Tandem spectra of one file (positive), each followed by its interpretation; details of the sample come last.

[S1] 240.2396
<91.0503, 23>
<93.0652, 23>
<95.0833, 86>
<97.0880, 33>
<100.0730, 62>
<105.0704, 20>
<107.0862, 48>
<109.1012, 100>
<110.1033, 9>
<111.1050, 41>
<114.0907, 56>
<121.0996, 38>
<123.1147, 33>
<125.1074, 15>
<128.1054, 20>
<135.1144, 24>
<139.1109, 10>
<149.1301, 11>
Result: No annotation. Retention time: 17.5 min.

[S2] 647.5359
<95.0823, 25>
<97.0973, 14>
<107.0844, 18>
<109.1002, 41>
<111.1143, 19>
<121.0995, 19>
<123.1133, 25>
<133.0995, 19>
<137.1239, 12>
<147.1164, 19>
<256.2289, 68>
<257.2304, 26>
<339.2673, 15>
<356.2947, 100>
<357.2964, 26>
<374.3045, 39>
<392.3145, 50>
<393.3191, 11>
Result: Tentative composition C39H71N2O5+. Retention time: 17.6 min.
Peaks:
- 392.3145 = C24H42NO3+
- 374.3045 = C24H40NO2+
- 356.2947 = C24H38NO+
- 339.2673 = C24H35O+
- 256.2289 = C15H30NO2+
- 147.1164 = C11H15+
- 133.0995 = C10H13+
- 121.0995 = C9H13+
- 109.1002 = C8H13+
- 107.0844 = C8H11+

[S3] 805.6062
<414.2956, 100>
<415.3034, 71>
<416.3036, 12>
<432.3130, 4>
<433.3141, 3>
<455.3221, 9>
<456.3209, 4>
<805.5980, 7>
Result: Tentative composition C48H82N2NaO6+. Retention time: 17.7 min.
Peaks:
- 805.5980 = precursor
- 456.3209 = C30H43NNaO+

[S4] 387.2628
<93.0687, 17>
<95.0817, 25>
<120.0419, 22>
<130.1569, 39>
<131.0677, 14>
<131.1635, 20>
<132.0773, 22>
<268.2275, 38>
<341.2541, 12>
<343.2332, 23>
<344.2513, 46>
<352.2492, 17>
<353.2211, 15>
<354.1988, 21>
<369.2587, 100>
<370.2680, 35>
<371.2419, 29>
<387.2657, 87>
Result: Losses from the precursor: CH2O2 to 341.2541. By mass alone: 130.1569 C8H20N+. Retention time: 17.8 min.

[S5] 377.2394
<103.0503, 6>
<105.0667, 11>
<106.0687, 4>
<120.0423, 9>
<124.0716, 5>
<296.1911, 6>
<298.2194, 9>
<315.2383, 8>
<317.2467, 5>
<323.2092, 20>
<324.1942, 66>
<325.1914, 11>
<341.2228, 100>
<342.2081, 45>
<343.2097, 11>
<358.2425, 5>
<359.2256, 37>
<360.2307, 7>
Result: Losses from the precursor: H2O to 359.2256. Candidate ion formulas, none certain: C21H33N2O4+, score 0.18. Retention time: 17.8 min.

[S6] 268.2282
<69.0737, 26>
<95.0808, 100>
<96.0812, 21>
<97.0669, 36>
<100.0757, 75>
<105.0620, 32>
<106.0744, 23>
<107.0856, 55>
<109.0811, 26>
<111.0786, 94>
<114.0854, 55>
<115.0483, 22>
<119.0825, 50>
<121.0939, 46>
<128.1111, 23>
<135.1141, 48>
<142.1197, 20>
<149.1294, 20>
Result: Tentative composition C16H30NO2+. Some main peaks are unassigned, so the spectrum may be mixed. Retention time: 17.8 min.

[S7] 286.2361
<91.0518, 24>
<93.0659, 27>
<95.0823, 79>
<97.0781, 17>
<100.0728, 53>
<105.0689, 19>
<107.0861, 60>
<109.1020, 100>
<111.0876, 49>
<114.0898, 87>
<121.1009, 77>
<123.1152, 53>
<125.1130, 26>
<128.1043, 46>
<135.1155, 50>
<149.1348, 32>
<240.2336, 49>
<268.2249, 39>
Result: Tentative composition C16H32NO3+. This ion alone may not settle the call. Retention time: 17.9 min.
Peaks:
- 268.2249 = C16H30NO2+ (loss of H2O)
- 240.2336 = C15H30NO+ (loss of CH2O2)
- 135.1155 = C10H15+
- 123.1152 = C9H15+
- 121.1009 = C9H13+
- 114.0898 = C6H12NO+
- 109.1020 = C8H13+
- 107.0861 = C8H11+
- 105.0689 = C8H9+

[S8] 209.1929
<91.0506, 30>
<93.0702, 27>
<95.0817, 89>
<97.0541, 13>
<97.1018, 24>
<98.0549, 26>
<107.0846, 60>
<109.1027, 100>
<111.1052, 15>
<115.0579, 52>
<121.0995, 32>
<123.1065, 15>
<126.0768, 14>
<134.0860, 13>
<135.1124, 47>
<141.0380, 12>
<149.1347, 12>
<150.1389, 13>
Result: By mass alone: 97.1018 C7H13+. Retention time: 17.9 min.

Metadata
Organism or sample type: Bacteria (unidentified marine isolate)
Mass spectrometer: micrOTOF-Q II
Run details: medium: A1 liquid medium; material: bacterial culture extract; extract: ethyl acetate; method: C18 reverse phase, ESI positive, micrOTOF-Q II; insecticidal activity class: C
Project: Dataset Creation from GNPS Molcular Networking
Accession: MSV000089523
